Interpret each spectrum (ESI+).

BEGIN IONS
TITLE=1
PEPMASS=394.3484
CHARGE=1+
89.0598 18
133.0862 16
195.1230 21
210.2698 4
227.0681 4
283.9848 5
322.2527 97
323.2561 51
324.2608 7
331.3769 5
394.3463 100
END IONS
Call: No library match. Formula: undetermined. Small ions: 133.0862 C6H13O3+, 89.0598 C4H9O2+. RT = 7.8 min

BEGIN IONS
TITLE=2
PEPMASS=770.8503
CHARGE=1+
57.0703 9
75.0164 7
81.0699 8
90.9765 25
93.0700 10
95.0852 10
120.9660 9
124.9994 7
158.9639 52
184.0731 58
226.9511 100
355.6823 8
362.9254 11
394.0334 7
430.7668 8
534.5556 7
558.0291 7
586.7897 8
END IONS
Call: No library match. Formula: undetermined. Small ions: 95.0852 C7H11+, 93.0700 C7H9+, 81.0699 C6H9+, 57.0703 C4H9+. RT = 8.3 min

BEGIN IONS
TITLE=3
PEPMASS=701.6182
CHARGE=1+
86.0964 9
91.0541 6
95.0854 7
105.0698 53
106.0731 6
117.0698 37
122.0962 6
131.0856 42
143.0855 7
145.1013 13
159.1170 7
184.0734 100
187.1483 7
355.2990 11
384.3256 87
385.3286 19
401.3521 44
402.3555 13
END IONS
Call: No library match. Formula: undetermined. Small ions: 159.1170 C12H15+, 145.1013 C11H13+, 143.0855 C11H11+, 131.0856 C10H11+, 122.0962 C8H12N+, 117.0698 C9H9+, 105.0698 C8H9+, 95.0854 C7H11+, 91.0541 C7H7+, 86.0964 C5H12N+. RT = 7.4 min

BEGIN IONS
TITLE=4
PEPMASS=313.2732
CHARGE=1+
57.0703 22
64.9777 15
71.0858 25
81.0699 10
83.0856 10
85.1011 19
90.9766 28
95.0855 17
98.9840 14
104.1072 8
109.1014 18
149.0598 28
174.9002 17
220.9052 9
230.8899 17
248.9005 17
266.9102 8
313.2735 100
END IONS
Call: Tentative composition C19H37O3+. RT = 5.2 min

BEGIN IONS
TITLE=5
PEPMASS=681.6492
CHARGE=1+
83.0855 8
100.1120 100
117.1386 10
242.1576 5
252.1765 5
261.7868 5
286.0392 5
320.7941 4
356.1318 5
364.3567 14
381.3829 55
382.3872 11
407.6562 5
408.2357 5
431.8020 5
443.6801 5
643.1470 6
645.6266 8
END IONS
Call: [M+H]+ of C42H84N2O4; a weak lead is CCCCCCC(O)CCCCCCCCCCC(=O)NCCCCCCNC(=O)CCCCCCCCCCC(O)CCCCCC or something close to it. Likely class: Fatty Acyls. (p = 0.54). RT = 7.5 min.
Ranked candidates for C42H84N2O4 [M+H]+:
- CCCCCCC(O)CCCCCCCCCCC(=O)NCCCCCCNC(=O)CCCCCCCCCCC(O)CCCCCC (54%)
- not listed (46%)
Fragment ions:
- 83.0855 C6H11+
- 100.1120 C6H14N+
- 117.1386 C6H17N2+
- 364.3567 C24H46NO+
- 381.3829 C24H49N2O+

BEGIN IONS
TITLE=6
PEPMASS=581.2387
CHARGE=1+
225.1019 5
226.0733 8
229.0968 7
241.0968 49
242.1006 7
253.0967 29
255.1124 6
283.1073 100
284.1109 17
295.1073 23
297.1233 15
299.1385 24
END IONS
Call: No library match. Ranked ion formulas (unconfirmed): C33H33N4O6+, score 0.17. RT = 7.4 min

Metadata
Source: Mus sp.
MS platform: Q Exactive
Material: small intestine lumen contents
Data set: Mice GI lumen contents
Tags: Metabolomics, Mice, Mice GI contents
Repository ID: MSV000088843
